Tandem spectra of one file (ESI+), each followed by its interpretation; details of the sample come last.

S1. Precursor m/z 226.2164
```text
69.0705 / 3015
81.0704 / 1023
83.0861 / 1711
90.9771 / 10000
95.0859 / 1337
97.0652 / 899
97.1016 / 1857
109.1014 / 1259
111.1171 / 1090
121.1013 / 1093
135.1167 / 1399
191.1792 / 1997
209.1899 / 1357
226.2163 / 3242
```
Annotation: Ion formula C14H28NO+; adduct and structure open. (p = 0.99). Eluted at 322 s.
Peak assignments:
69.0705 C5H9+
81.0704 C6H9+
83.0861 C6H11+
95.0859 C7H11+
97.0652 C6H9O+
97.1016 C7H13+
109.1014 C8H13+
111.1171 C8H15+
121.1013 C9H13+
191.1792 C14H23+ loss of H2O + NH3
209.1899 C14H25O+ loss of NH3
226.2163 C14H28NO+ (precursor)

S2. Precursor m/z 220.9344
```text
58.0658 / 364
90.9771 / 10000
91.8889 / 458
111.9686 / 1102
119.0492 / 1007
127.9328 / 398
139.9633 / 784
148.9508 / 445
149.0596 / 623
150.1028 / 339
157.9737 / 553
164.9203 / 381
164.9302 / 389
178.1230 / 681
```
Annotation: Likely inorganic or metal-containing ion. (p = 0.80). Eluted at 326 s.

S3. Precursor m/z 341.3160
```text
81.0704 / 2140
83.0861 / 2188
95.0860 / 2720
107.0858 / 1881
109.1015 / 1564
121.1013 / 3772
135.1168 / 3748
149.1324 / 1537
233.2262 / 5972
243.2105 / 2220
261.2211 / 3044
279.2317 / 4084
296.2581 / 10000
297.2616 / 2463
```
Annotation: Best ion formula, uncertain: C20H41N2O2+. This scan alone may not settle the call. (p = 0.73). Eluted at 328 s.
Candidates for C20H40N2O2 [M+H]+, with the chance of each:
CC(C)CCC(CC(=O)NCCCN(C)C)C1CCOC(C)(C)C1, p=0.20
not listed, p=0.80
Peak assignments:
81.0704 C6H9+
83.0861 C6H11+
95.0860 C7H11+
107.0858 C8H11+
109.1015 C8H13+
121.1013 C9H13+
135.1168 C10H15+
149.1324 C11H17+
233.2262 C17H29+
296.2581 C18H34NO2+ loss of C2H7N

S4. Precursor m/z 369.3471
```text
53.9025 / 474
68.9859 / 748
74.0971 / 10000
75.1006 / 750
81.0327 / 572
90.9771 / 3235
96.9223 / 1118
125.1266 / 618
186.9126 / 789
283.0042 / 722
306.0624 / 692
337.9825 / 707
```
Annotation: Ion formula C22H45N2O2+; adduct and structure open. This scan alone may not settle the call. (p = 0.93). Eluted at 329 s.
Peak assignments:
74.0971 C4H12N+
81.0327 C5H5O+

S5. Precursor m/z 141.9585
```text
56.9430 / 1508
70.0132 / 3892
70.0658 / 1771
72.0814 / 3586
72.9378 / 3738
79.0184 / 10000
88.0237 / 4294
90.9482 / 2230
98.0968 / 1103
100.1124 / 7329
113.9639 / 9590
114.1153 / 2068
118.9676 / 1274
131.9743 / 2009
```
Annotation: Likely iron adduct ion: FeC3H4NO2+. This scan alone may not settle the call. (p = 0.95). Eluted at 331 s.

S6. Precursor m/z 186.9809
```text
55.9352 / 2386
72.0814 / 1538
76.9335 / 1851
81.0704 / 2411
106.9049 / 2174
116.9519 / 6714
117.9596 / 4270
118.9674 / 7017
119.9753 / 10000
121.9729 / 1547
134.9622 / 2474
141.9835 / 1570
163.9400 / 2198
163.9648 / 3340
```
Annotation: Likely inorganic or metal-containing ion. (p = 0.80). Eluted at 333 s.

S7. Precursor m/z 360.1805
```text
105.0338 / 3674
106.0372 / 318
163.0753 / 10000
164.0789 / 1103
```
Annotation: Tentatively Di(propylene glycol) dibenzoate, CC(COCC(C)OC(=O)c1ccccc1)OC(=O)c1ccccc1 (C20H22O5, [M+NH4]+). Likely class: Benzene and substituted derivatives. (p = 0.63). Eluted at 335 s.
Candidates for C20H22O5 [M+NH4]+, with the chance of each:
Di(propylene glycol) dibenzoate, CC(COCC(C)OC(=O)c1ccccc1)OC(=O)c1ccccc1, p=0.63
2-(2-benzoyloxypropoxy)propyl benzoate, CC(COC(=O)c1ccccc1)OCC(C)OC(=O)c1ccccc1, p=0.14
2-(1-benzoyloxypropan-2-yloxy)propyl benzoate, CC(COC(=O)c1ccccc1)OC(C)COC(=O)c1ccccc1, p=0.06
3-(3-benzoyloxypropoxy)propyl benzoate, O=C(OCCCOCCCOC(=O)c1ccccc1)c1ccccc1, p=0.04
not listed, p=0.13
Peak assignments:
105.0338 C7H5O+
163.0753 C10H11O2+

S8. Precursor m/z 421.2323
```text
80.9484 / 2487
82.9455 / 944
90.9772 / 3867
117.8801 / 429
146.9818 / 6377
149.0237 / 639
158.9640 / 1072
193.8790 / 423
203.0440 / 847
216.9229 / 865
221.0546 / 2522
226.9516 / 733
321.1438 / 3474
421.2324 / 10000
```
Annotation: Tentatively Tri(butoxyethyl)phosphate, CCCCOCCOP(=O)(OCCOCCCC)OCCOCCCC (C18H39O7P, [M+Na]+). Likely class: Organic phosphoric acids and derivatives. This scan alone may not settle the call. (p = 0.52). Eluted at 336 s.
Candidates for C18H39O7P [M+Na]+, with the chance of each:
Tri(butoxyethyl)phosphate, CCCCOCCOP(=O)(OCCOCCCC)OCCOCCCC, p=0.55
not listed, p=0.45
Peak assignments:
146.9818 C2H5NaO4P+
203.0440 C6H13NaO4P+
221.0546 C6H15NaO5P+
321.1438 C12H27NaO6P+
421.2324 C18H39NaO7P+ (precursor)

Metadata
Mass spectrometer: Q Exactive
Study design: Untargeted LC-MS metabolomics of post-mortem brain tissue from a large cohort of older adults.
This injection: run type: blank
Dataset: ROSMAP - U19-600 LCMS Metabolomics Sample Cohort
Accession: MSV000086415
